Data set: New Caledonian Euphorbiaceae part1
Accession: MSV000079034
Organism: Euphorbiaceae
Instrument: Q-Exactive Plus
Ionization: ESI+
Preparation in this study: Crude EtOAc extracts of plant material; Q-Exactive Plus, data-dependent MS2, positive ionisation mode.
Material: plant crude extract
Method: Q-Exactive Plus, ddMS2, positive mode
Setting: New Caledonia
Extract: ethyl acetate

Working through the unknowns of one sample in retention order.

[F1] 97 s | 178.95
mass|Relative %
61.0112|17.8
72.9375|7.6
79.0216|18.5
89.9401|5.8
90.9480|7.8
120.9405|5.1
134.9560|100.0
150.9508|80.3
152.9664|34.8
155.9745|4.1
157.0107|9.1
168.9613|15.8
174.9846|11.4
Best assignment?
Likely inorganic or metal-containing ion. Estimated probability 0.80.

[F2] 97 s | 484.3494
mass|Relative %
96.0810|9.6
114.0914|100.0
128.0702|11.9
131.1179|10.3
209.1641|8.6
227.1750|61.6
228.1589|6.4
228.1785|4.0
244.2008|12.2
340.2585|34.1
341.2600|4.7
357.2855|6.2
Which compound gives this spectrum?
Small ions: 131.1179 C6H15N2O+, 128.0702 C6H10NO2+, 114.0914 C6H12NO+, 96.0810 C6H10N+.

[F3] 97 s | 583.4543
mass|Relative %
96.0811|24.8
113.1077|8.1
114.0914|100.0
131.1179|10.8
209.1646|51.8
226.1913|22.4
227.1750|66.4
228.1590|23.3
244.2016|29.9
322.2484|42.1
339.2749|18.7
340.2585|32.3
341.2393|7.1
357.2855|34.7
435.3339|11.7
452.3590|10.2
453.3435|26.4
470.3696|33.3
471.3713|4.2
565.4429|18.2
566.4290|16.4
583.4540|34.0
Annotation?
Small ions: 131.1179 C6H15N2O+, 114.0914 C6H12NO+, 113.1077 C6H13N2+, 96.0811 C6H10N+.

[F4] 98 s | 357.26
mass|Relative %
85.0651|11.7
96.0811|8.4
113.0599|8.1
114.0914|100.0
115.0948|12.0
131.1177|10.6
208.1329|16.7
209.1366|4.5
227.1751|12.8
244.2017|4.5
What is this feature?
Small ions: 131.1177 C6H15N2O+, 114.0914 C6H12NO+, 113.0599 C6H9O2+, 96.0811 C6H10N+, 85.0651 C5H9O+.

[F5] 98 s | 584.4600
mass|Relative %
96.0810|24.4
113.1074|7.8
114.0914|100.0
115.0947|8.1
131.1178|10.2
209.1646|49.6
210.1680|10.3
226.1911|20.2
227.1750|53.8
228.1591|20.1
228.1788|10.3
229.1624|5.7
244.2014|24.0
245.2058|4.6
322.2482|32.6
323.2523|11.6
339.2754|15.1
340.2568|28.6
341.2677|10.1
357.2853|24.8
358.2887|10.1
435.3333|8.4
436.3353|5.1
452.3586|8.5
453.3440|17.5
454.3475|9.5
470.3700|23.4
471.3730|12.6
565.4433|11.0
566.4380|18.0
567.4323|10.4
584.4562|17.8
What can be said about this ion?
Small ions: 131.1178 C6H15N2O+, 114.0914 C6H12NO+, 113.1074 C6H13N2+, 96.0810 C6H10N+.

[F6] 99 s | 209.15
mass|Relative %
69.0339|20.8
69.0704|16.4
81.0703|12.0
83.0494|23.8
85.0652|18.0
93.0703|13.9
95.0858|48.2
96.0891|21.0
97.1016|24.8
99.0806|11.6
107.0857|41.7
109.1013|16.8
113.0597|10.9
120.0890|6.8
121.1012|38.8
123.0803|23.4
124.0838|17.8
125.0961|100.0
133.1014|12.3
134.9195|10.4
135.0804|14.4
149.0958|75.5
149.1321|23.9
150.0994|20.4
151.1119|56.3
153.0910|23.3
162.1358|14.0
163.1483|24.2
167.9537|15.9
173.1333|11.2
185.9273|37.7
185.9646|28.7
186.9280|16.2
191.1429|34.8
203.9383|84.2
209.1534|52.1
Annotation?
Small ions: 149.0958 C10H13O+, 99.0806 C6H11O+, 97.1016 C7H13+, 85.0652 C5H9O+, 69.0704 C5H9+.

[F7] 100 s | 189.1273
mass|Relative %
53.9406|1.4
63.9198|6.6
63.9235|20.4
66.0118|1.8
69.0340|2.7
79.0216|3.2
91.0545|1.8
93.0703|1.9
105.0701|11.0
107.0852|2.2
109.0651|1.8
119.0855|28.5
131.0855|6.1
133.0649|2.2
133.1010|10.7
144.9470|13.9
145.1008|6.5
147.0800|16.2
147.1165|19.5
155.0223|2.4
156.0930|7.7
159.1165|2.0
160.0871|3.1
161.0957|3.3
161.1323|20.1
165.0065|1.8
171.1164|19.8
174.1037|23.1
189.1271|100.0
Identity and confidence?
Small ions: 161.1323 C12H17+, 161.0957 C11H13O+, 160.0871 C9H10N3+, 159.1165 C12H15+, 147.1165 C11H15+, 133.1010 C10H13+, 131.0855 C10H11+, 119.0855 C9H11+, 109.0651 C7H9O+, 107.0852 C8H11+, 105.0701 C8H9+, 93.0703 C7H9+, 91.0545 C7H7+, 69.0340 C4H5O+.

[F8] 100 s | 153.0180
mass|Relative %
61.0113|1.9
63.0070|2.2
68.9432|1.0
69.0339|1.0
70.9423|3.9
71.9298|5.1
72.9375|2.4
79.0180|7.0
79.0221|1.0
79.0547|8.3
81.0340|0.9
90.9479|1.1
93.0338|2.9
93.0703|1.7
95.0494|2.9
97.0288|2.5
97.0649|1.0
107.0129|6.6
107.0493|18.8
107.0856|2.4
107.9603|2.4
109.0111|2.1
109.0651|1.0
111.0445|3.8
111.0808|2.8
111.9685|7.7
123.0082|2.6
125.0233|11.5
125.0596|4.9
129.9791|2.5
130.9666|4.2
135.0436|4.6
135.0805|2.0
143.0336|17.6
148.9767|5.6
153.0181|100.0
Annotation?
Small ions: 125.0233 C6H5O3+, 97.0288 C5H5O2+, 93.0338 C6H5O+, 79.0180 C5H3O+, 69.0339 C4H5O+.

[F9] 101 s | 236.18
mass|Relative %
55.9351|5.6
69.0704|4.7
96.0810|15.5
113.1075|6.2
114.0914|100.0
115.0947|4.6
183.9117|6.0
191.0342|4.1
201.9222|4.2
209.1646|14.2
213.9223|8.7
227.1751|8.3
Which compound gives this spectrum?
Not annotated.

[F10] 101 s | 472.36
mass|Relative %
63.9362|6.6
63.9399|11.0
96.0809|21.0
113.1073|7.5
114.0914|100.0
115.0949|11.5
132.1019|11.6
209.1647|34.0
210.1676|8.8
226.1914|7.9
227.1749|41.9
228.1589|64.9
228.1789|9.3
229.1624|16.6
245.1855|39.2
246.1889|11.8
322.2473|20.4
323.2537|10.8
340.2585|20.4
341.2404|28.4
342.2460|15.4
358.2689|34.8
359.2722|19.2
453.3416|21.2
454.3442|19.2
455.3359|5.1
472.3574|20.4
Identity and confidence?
Small ions: 132.1019 C6H14NO2+, 114.0914 C6H12NO+, 113.1073 C6H13N2+, 96.0809 C6H10N+.

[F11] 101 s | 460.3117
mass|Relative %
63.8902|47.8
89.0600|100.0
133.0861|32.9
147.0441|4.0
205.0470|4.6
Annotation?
Small ions: 133.0861 C6H13O3+, 89.0600 C4H9O2+.

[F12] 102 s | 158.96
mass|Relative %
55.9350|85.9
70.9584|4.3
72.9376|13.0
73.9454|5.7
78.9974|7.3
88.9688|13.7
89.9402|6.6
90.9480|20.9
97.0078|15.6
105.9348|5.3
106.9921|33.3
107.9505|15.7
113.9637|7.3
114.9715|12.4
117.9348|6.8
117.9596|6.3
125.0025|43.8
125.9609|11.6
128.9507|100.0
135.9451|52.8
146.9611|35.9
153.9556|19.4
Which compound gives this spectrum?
Likely inorganic or metal-containing ion. Estimated probability 0.80.

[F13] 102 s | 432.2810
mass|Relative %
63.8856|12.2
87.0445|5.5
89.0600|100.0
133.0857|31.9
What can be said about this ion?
Small ions: 133.0857 C6H13O3+, 89.0600 C4H9O2+, 87.0445 C4H7O2+.

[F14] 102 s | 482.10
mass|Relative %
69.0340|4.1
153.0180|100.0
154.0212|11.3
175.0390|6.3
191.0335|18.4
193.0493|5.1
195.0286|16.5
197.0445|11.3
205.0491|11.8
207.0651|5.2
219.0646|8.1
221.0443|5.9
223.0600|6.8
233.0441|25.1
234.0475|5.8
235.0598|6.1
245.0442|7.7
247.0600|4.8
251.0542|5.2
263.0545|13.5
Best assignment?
Likely calcium adduct ion: CaC16H28NO11S+. Estimated probability 0.60.

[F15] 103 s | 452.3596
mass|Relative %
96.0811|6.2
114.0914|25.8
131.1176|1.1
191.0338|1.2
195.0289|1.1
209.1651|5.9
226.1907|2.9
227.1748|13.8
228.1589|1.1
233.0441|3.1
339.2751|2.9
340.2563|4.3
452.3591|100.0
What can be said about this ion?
Small ions: 114.0914 C6H12NO+, 96.0811 C6H10N+.

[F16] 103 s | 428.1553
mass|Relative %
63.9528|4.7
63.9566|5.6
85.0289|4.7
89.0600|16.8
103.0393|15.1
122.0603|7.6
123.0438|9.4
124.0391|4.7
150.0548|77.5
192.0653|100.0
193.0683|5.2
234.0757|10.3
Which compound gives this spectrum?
Small ions: 123.0438 C7H7O2+, 122.0603 C7H8NO+, 103.0393 C4H7O3+, 89.0600 C4H9O2+.
